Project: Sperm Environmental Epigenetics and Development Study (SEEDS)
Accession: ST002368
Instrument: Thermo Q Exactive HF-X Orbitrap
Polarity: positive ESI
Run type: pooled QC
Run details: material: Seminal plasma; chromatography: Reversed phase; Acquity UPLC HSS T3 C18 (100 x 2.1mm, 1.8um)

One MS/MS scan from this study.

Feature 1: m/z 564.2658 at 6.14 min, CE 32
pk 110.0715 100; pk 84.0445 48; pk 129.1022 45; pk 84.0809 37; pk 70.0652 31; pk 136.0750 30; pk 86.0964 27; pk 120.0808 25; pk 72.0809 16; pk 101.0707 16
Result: Low-mass fragments fit 129.1022 C6H13N2O+, 120.0808 C8H10N+, 110.0715 C5H8N3+, 101.0707 C4H9N2O+, 86.0964 C5H12N+, 84.0809 C5H10N+, 84.0445 C4H6NO+, 72.0809 C4H10N+, 70.0652 C4H8N+. Formula: undetermined. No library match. The spectrum may be mixed.
